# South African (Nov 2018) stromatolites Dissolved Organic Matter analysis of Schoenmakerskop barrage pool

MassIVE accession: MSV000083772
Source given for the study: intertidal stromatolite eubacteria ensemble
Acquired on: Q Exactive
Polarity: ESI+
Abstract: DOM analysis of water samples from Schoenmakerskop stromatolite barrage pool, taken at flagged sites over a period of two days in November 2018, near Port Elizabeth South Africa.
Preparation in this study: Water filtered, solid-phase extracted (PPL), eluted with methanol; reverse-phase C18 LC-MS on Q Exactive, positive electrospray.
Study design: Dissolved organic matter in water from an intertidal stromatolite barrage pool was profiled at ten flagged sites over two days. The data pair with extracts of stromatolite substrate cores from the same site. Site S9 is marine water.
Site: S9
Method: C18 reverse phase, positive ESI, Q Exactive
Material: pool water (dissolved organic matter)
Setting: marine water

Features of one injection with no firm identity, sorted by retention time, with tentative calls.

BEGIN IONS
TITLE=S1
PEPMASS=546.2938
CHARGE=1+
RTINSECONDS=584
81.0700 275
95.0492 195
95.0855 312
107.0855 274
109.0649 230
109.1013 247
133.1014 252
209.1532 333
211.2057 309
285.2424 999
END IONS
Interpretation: A weak lead: SQMG 14:0, C23H44O11S, [M+NH4]+. Confidence 0.51.

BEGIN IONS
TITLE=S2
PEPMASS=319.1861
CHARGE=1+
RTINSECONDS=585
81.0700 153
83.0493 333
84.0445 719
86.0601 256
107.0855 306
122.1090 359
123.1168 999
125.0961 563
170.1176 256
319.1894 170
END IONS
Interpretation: Low-mass fragments fit 170.1176 C9H16NO2+, 125.0961 C8H13O+, 123.1168 C9H15+, 107.0855 C8H11+, 86.0601 C4H8NO+, 84.0445 C4H6NO+, 83.0493 C5H7O+, 81.0700 C6H9+. Commonly read as 84.0445 (glutamate or glutamine fragment), though other structures fit. Formula candidates: C14H27N2O6+, score 0.36.

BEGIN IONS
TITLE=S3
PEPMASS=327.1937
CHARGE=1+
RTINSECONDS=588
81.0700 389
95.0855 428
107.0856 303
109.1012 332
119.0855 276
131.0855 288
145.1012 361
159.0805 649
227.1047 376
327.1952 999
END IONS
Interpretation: Fragments: 159.0805 C11H11O+, 95.0855 C7H11+, 81.0700 C6H9+. Best ion formula, uncertain: C21H27O3+. Confidence 0.80.

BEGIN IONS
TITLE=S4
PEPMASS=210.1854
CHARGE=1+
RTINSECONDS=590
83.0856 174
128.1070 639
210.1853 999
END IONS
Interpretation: Main product ions: 128.1070 C7H14NO+, 83.0856 C6H11+. Likely formula C13H23NO ([M+H]+, ion C13H24NO+). Confidence 0.85.
Candidates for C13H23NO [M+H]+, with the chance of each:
  N,N-dicyclohexylformamide, O=CN(C1CCCCC1)C1CCCCC1: 0.05
  N-cyclohexylcyclohexanecarboxamide, O=C(NC1CCCCC1)C1CCCCC1: 0.05
  something else: 0.90

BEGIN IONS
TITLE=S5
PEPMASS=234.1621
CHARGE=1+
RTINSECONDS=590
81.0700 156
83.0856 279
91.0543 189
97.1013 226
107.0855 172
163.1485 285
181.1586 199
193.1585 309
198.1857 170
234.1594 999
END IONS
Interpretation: Fragment formulas: 163.1485 C12H19+, 97.1013 C7H13+, 83.0856 C6H11+. Best ion formula, uncertain: C13H20N3O+. Confidence 0.73.

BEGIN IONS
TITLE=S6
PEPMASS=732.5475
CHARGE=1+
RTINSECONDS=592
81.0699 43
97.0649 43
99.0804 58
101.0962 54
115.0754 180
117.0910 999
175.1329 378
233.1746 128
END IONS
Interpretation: Assigned ions: 233.1746 C12H25O4+, 175.1329 C9H19O3+, 117.0910 C6H13O2+, 115.0754 C6H11O2+. Tentatively PPG (12), CC(O)COC(C)COC(C)COC(C)COC(C)COC(C)COC(C)COC(C)COC(C)COC(C)COC(C)COC(C)CO (C36H74O13, [M+NH4]+). Class: Organooxygen compounds. Confidence 0.67.
Candidates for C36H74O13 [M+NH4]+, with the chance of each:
  PPG (12), CC(O)COC(C)COC(C)COC(C)COC(C)COC(C)COC(C)COC(C)COC(C)COC(C)COC(C)COC(C)CO: 0.67
  OCCCOCCCOCCCOCCCOCCCOCCCOCCCOCCCOCCCOCCCOCCCOCCCO: 0.05
  something else: 0.28

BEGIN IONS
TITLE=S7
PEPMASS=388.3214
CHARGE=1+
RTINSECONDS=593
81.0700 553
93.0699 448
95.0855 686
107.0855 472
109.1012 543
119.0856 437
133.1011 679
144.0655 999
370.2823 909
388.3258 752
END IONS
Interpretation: Low-mass fragments fit 144.0655 C6H10NO3+, 133.1011 C10H13+, 119.0856 C9H11+, 109.1012 C8H13+, 107.0855 C8H11+, 95.0855 C7H11+, 93.0699 C7H9+, 81.0700 C6H9+.

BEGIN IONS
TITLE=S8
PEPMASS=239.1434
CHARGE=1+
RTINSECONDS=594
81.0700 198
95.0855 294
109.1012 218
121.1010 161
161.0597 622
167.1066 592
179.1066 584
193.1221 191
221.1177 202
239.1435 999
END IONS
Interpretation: Fragments: 121.1010 C9H13+, 109.1012 C8H13+, 95.0855 C7H11+, 81.0700 C6H9+. Best ion formula, uncertain: C17H19O+.

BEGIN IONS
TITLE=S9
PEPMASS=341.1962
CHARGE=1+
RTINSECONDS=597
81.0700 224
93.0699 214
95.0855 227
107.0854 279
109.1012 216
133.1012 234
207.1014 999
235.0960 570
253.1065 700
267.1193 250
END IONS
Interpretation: Main product ions: 253.1065 C13H17O5+, 207.1014 C12H15O3+, 107.0854 C8H11+. Likely formula C18H28O6 ([M+H]+, ion C18H29O6+). Confidence 0.81.

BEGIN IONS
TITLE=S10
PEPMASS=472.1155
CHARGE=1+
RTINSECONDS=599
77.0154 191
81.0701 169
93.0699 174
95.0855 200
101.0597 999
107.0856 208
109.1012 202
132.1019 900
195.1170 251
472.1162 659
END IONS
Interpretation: Low-mass fragments fit 132.1019 C6H14NO2+, 109.1012 C8H13+, 107.0856 C8H11+, 101.0597 C5H9O2+, 95.0855 C7H11+, 93.0699 C7H9+, 81.0701 C6H9+. Formula candidates: C23H23NO8P+, score 0.12.

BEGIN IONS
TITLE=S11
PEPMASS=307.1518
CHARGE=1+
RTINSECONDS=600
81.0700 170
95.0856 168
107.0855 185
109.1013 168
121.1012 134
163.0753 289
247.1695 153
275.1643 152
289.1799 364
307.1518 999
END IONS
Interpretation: Peaks explained: 163.0753 C10H11O2+, 107.0855 C8H11+. Likely formula C15H24O5 ([M+Na]+, ion C15H24NaO5+). Confidence 0.93.
Candidates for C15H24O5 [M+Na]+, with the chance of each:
  CC1CCC2C(C)C(O)OC3OCC4(C)CC1C32OO4: 0.10
  CC1CCC2C(C)CCC3C(C)C(=O)OC(O1)C23OO: 0.07
  something else: 0.83

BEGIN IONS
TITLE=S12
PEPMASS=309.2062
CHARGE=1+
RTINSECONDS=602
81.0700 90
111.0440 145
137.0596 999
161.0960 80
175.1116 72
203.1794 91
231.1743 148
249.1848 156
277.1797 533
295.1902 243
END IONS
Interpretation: Losses from the precursor: CH4O to 277.1797, C2H4O2 to 249.1848. Fragment formulas: 295.1902 C17H27O4+, 277.1797 C17H25O3+, 249.1848 C16H25O2+, 137.0596 C8H9O2+. Likely formula C18H28O4 ([M+H]+, ion C18H29O4+). Confidence 0.80.

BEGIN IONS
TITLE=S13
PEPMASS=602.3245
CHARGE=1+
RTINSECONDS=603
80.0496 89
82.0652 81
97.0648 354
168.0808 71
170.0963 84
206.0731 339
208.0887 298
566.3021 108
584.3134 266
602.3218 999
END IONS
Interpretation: Losses from the precursor: H2O to 584.3134, 2 H2O to 566.3021. Formula candidates: C33H49NO7P+, score 0.83. Top candidate: [M+H]+ of C33H48NO7P. If C33H49NO7P+: assigned ions: 584.3134 C33H47NO6P+, 97.0648 C6H9O+.

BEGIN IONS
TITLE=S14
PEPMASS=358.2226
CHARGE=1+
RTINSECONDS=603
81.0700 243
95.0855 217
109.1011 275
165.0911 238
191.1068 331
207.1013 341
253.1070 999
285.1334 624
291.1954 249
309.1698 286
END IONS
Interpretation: Likely formula C18H28O6 ([M+NH4]+, ion C18H32NO6+). A better scan would help confirm this. Confidence 0.81.

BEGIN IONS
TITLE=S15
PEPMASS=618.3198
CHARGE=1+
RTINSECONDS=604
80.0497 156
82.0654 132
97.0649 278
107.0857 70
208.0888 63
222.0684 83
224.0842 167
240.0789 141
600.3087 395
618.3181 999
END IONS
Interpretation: Losses from the precursor: H2O to 600.3087. Low-mass fragments fit 107.0857 C8H11+, 97.0649 C6H9O+, 82.0654 C5H8N+, 80.0497 C5H6N+. Formula candidates: C35H49KNO6+, score 0.22.

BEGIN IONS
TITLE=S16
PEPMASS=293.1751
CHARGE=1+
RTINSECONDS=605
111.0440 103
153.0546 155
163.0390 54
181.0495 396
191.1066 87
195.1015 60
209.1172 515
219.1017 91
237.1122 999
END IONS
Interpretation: Losses from the precursor: C4H8 to 237.1122. Peaks explained: 237.1122 C13H17O4+, 219.1017 C13H15O3+, 209.1172 C12H17O3+, 181.0495 C9H9O4+, 153.0546 C8H9O3+, 111.0440 C6H7O2+. Likely formula C17H24O4 ([M+H]+, ion C17H25O4+). Confidence 0.84.

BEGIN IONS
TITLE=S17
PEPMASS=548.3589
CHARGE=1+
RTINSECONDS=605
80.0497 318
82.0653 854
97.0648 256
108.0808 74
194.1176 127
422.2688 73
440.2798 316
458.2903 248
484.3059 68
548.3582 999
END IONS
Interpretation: Best ion formula, uncertain: C31H50NO7+. Confidence 0.75.

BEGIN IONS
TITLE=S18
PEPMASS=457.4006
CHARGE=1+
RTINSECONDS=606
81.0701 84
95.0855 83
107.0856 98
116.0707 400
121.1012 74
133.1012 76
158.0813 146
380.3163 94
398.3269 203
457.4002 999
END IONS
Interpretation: Losses from the precursor: C3H9N to 398.3269. Best ion formula, uncertain: C26H53N2O4+. A better scan would help confirm this. Confidence 0.81.

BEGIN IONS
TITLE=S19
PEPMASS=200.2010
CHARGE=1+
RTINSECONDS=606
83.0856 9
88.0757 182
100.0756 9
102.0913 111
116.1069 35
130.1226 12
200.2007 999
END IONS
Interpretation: Main product ions: 130.1226 C7H16NO+, 116.1069 C6H14NO+, 102.0913 C5H12NO+, 100.0756 C5H10NO+, 88.0757 C4H10NO+, 83.0856 C6H11+. [M+H]+ of C12H25NO; probably Dodecanamide, CCCCCCCCCCCC(N)=O or a near isomer. Class: Fatty Acyls. Confidence 0.82.
Candidates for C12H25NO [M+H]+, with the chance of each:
  Dodecanamide, CCCCCCCCCCCC(N)=O: 0.82
  something else: 0.18

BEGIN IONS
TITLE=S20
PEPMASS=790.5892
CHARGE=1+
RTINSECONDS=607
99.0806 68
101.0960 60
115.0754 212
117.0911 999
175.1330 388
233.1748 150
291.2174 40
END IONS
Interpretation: Fragment formulas: 175.1330 C9H19O3+, 117.0911 C6H13O2+, 115.0754 C6H11O2+. Likely CC(O)COC(C)COC(C)COC(C)COC(C)COC(C)COC(C)COC(C)COC(C)COC(C)COC(C)COC(C)COC(C)CO (C39H80O14, [M+NH4]+). Confidence 0.75.
Candidates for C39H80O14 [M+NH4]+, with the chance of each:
  CC(O)COC(C)COC(C)COC(C)COC(C)COC(C)COC(C)COC(C)COC(C)COC(C)COC(C)COC(C)COC(C)CO: 0.75
  something else: 0.25

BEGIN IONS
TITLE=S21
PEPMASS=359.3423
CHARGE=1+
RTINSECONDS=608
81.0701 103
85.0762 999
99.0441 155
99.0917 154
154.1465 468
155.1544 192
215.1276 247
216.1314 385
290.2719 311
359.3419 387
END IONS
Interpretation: Fragments: 155.1544 C9H19N2+, 99.0917 C5H11N2+, 85.0762 C4H9N2+, 81.0701 C6H9+. Likely formula C24H42N2 ([M+H]+, ion C24H43N2+). Confidence 0.71.
Candidates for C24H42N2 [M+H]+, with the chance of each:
  CC(C)=CCCC(C)=CCCC(C)=CCN1CCN(CC=C(C)C)CC1 (in silico): 0.10
  something else: 0.90

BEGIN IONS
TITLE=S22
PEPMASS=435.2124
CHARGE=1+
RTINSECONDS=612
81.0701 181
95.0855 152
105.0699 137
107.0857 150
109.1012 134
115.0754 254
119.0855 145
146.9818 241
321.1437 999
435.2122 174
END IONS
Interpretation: Formula candidates: C22H31N2O7+, score 0.57. Top candidate: [M+H]+ of C22H30N2O7. If C22H31N2O7+: fragments: 321.1437 C16H21N2O5+, 119.0855 C9H11+, 115.0754 C6H11O2+, 107.0857 C8H11+, 95.0855 C7H11+, 81.0701 C6H9+.

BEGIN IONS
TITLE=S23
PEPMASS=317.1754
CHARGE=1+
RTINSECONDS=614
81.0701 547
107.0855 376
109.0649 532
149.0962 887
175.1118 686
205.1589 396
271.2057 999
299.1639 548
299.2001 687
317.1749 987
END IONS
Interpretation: Losses from the precursor: H2O to 299.1639. Fragment formulas: 175.1118 C12H15O+, 149.0962 C10H13O+. Best ion formula, uncertain: C19H25O4+. Confidence 0.81.

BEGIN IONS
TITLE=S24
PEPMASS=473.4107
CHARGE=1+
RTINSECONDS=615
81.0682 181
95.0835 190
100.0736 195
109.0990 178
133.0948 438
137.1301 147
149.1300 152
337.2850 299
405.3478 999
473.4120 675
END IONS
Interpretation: Losses from the precursor: C5H8 to 405.3478.

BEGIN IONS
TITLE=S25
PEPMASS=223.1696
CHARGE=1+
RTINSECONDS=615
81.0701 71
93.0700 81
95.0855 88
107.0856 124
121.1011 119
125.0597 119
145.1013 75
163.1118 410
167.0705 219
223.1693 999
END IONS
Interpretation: Main product ions: 163.1118 C11H15O+, 125.0597 C7H9O2+, 121.1011 C9H13+, 107.0856 C8H11+, 95.0855 C7H11+, 93.0700 C7H9+. Likely formula C14H22O2 ([M+H]+, ion C14H23O2+). Confidence 0.76.

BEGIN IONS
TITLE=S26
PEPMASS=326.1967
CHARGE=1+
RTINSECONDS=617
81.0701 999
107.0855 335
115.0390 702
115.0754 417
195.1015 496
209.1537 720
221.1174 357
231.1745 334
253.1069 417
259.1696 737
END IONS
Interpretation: Peaks explained: 209.1537 C13H21O2+, 115.0390 C5H7O3+, 81.0701 C6H9+. Best ion formula, uncertain: C17H28NO5+. Confidence 0.82.

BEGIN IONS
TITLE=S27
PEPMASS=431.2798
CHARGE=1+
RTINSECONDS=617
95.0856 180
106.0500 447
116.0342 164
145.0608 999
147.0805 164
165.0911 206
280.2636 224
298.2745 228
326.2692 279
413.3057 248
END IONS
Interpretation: The ion is C26H39O5+. Another ion of the same compound would help confirm this. Some main peaks are unassigned, so the spectrum may be mixed.

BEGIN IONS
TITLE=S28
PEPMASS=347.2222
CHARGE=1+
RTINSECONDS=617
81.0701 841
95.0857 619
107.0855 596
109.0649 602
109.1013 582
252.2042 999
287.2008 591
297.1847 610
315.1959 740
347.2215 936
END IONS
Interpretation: Losses from the precursor: CH4O to 315.1959, C2H4O2 to 287.2008. Main product ions: 315.1959 C20H27O3+, 297.1847 C20H25O2+, 109.0649 C7H9O+, 107.0855 C8H11+, 95.0857 C7H11+, 81.0701 C6H9+. The ion is C21H31O4+. Confidence 1.00.

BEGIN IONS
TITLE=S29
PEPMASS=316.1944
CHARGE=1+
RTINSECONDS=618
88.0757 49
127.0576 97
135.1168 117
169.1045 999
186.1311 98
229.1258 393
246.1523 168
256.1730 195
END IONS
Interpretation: Losses from the precursor: C2H4O2 to 256.1730. Peaks explained: 229.1258 C12H21O2S+, 169.1045 C10H17S+. Likely formula C16H29NO3S ([M+H]+, ion C16H30NO3S+). Class: Carboxylic acids and derivatives. Confidence 0.89.

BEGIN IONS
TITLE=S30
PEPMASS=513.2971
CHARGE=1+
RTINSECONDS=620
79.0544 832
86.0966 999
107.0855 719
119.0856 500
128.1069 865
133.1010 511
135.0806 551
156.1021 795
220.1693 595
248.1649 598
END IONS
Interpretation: Best ion formula, uncertain: C29H41N2O6+. Another ion of the same compound would help confirm this. Confidence 0.79.

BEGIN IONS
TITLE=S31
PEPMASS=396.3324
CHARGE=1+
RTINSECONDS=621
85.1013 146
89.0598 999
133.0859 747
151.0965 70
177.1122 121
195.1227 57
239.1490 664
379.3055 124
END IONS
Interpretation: Losses from the precursor: NH3 to 379.3055. Assigned ions: 239.1490 C10H23O6+, 133.0859 C6H13O3+, 89.0598 C4H9O2+, 85.1013 C6H13+. Tentatively 2-[2-[2-[2-(2-decoxyethoxy)ethoxy]ethoxy]ethoxy]ethanol, CCCCCCCCCCOCCOCCOCCOCCOCCO or a related isomer (C20H42O6, [M+NH4]+). Class: Organooxygen compounds. Confidence 0.57.
Candidates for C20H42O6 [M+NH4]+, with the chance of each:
  2-[2-[2-[2-(2-decoxyethoxy)ethoxy]ethoxy]ethoxy]ethanol, CCCCCCCCCCOCCOCCOCCOCCOCCO: 0.57
  CCCCC(C)CCCCOCCOCCOCCOCCOCCO: 0.06
  CCCCCC(CCC)COCCOCCOCCOCCOCCO: 0.04
  something else: 0.33

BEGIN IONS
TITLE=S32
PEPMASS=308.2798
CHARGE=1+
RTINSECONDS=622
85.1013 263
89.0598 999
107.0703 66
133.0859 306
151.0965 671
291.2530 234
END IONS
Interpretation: Losses from the precursor: NH3 to 291.2530. Peaks explained: 291.2530 C16H35O4+, 151.0965 C6H15O4+, 85.1013 C6H13+. Tentatively 2-[2-(2-decoxyethoxy)ethoxy]ethanol, CCCCCCCCCCOCCOCCOCCO or a related isomer (C16H34O4, [M+NH4]+). Class: Organooxygen compounds. Confidence 0.56.
Candidates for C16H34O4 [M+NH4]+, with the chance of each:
  2-[2-(2-decoxyethoxy)ethoxy]ethanol, CCCCCCCCCCOCCOCCOCCO: 0.56
  2-[2-[2-(8-methylnonoxy)ethoxy]ethoxy]ethanol, CC(C)CCCCCCCOCCOCCOCCO: 0.11
  something else: 0.33

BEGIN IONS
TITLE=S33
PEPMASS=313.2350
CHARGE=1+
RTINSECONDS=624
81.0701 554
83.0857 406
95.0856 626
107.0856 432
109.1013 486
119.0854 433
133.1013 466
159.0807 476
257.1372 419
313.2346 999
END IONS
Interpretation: Likely formula C16H34O4 ([M+Na]+, ion C16H34NaO4+). Class: Organooxygen compounds. Another ion of the same compound would help confirm this. Confidence 0.89.

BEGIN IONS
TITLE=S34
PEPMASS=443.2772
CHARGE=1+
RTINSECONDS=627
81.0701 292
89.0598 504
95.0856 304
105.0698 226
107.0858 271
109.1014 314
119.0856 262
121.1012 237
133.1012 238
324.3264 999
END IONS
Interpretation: Assigned ions: 133.1012 C10H13+, 119.0856 C9H11+, 109.1014 C8H13+, 107.0858 C8H11+, 95.0856 C7H11+, 81.0701 C6H9+. Likely formula C25H40O5 ([M+Na]+, ion C25H40NaO5+). Confidence 0.75.
